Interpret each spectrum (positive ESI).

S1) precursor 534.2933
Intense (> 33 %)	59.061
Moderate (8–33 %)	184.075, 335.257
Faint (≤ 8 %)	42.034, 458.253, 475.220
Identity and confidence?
The ion is C24H50KNO7P+. Another ion of the same compound would help confirm this. Some main peaks are unassigned, so the spectrum may be mixed.

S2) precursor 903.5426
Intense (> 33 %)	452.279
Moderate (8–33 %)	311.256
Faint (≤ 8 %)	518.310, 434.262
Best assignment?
Likely the lipid LPE 16:1 (C21H42NO7P, [2M+H]+). Another ion of the same compound would help confirm this. Estimated probability 0.75.
Annotated peaks: 311.256: C19H35O3+

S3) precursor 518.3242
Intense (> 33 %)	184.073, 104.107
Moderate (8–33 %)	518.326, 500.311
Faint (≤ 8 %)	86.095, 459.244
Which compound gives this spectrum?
C26H49NO7P+; most likely C26H48NO7P as [M+H]+. No structure assigned. Estimated probability 0.90.
Annotated peaks: 86.095: C5H12N+; 104.107: C5H14NO+; 184.073: C5H15NO4P+; 500.311: C26H47NO6P+ (H2O lost); 518.326: C26H49NO7P+ precursor

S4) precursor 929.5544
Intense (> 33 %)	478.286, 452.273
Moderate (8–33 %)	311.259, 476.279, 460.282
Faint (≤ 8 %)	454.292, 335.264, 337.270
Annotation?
Tentatively the lipid LPE 16:0 (C21H44NO7P, [2M+Na]+). Another ion of the same compound would help confirm this. Estimated probability 0.60.

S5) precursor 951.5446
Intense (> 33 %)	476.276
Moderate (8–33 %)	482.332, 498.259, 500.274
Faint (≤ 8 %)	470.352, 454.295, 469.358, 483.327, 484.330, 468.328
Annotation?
Likely the lipid LPE 18:3 (C23H42NO7P, [2M+H]+). Another ion of the same compound would help confirm this. Estimated probability 0.77.

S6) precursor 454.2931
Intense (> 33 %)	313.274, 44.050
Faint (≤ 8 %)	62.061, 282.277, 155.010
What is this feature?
Tentatively the lipid LPE 16:0 (C21H44NO7P, [M+H]+). Estimated probability 0.66.
Annotated peaks: 44.050: C2H6N+; 62.061: C2H8NO+; 155.010: C3H8O5P+; 282.277: C18H36NO+; 313.274: C19H37O3+

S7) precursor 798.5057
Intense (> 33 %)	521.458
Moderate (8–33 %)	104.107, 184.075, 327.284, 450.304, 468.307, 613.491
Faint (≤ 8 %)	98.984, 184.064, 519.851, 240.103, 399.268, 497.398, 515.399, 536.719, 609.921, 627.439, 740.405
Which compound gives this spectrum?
Likely the lipid PI 30:1 (C39H73O13P, [M+NH4]+). A better scan would help confirm this. Estimated probability 0.71.
Annotated peaks: 98.984: H4O4P+; 240.103: C15H14NO2+; 450.304: C22H44NO8+; 468.307: C22H47NO7P+; 497.398: C26H58O6P+; 515.399: C29H55O7+; 521.458: C33H61O4+; 613.491: C36H70O5P+; 627.439: C35H63O9+

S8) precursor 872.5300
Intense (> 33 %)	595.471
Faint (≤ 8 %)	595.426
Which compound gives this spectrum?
C45H79NO13P+; most likely C45H75O13P as [M+NH4]+. No structure assigned. Estimated probability 0.81.

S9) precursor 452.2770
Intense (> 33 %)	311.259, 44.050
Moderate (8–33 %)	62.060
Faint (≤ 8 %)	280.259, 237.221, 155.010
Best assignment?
Tentatively the lipid LPE 16:1 (C21H42NO7P, [M+H]+). Estimated probability 0.63.
Annotated peaks: 44.050: C2H6N+; 62.060: C2H8NO+; 155.010: C3H8O5P+; 237.221: C16H29O+; 311.259: C19H35O3+

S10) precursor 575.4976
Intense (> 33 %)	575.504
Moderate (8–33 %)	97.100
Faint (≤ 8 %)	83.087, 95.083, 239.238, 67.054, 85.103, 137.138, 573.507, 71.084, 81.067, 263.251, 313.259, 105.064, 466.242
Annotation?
The ion is C37H67O4+. A better scan would help confirm this. Estimated probability 0.93.
Annotated peaks: 67.054: C5H7+; 71.084: C5H11+; 83.087: C6H11+; 85.103: C6H13+; 97.100: C7H13+; 239.238: C16H31O+; 575.504: C37H67O4+ precursor

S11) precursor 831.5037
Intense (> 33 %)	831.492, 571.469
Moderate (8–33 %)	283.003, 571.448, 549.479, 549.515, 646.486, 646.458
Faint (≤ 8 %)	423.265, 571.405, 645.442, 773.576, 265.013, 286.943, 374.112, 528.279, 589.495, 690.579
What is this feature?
Likely the lipid PI 34:4 (C43H75O13P, [M+H]+). Estimated probability 0.71.
Annotated peaks: 286.943: C5H4O12P+; 831.492: C43H76O13P+ precursor

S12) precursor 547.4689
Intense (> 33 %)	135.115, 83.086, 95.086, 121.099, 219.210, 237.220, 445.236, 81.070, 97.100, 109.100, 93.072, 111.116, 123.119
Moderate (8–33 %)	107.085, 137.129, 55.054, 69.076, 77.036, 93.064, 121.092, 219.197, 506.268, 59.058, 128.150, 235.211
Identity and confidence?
Tentative composition C35H63O4+. Estimated probability 0.84.
Annotated peaks: 55.054: C4H7+; 81.070: C6H9+; 83.086: C6H11+; 95.086: C7H11+; 97.100: C7H13+; 107.085: C8H11+; 109.100: C8H13+; 111.116: C8H15+; 121.099: C9H13+; 135.115: C10H15+; 219.197: C12H27O3+; 219.210: C16H27+; 237.220: C16H29O+

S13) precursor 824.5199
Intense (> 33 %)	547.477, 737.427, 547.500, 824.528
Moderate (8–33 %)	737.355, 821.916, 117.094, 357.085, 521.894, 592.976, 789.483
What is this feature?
Tentative composition C41H79NO13P+. A better scan would help confirm this. Estimated probability 0.69.
Annotated peaks: 547.477: C35H63O4+; 737.427: C36H66O13P+ (C5H13N lost); 789.483: C41H74O12P+ (H2O + NH3 lost); 824.528: C41H79NO13P+ precursor

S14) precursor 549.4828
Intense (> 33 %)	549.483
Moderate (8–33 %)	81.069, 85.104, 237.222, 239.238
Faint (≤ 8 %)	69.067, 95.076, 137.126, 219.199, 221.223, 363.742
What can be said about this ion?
Tentative composition C35H65O4+. A better scan would help confirm this.

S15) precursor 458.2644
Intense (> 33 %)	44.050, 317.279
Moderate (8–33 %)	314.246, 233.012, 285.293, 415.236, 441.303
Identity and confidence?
Tentatively the lipid LPE 18:3 (C23H42NO7P, [M+H-H2O]+). Another ion of the same compound would help confirm this. Estimated probability 0.56.
Annotated peaks: 44.050: C2H6N+; 314.246: C21H32NO+

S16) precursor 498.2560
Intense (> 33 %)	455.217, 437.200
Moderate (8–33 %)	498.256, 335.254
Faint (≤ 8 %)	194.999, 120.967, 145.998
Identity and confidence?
Tentatively the lipid LPE 18:3 (C23H42NO7P, [M+Na]+). Estimated probability 0.63.
Annotated peaks: 120.967: C2H2O4P+; 145.998: C2H6NNaO3P+; 455.217: C21H37NaO7P+ (C2H5N lost); 498.256: C23H42NNaO7P+ precursor

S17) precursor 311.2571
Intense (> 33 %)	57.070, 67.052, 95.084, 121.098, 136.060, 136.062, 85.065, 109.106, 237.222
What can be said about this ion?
Tentative composition C19H35O3+. Estimated probability 0.76.
Annotated peaks: 57.070: C4H9+; 67.052: C5H7+; 85.065: C5H9O+; 95.084: C7H11+; 237.222: C16H29O+ (C3H6O2 lost)

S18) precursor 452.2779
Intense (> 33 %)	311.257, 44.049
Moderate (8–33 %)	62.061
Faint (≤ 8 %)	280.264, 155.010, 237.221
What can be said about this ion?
Tentatively the lipid LPE 16:1 (C21H42NO7P, [M+H]+). Estimated probability 0.63.
Annotated peaks: 44.049: C2H6N+; 62.061: C2H8NO+; 155.010: C3H8O5P+; 237.221: C16H29O+; 280.264: C18H34NO+; 311.257: C19H35O3+

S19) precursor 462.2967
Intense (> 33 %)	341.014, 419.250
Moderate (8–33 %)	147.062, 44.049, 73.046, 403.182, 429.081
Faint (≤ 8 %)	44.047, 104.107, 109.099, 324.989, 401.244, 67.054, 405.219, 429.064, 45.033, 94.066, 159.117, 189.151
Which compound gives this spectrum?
Reads as siloxane background ion. A better scan would help confirm this. Estimated probability 0.93.
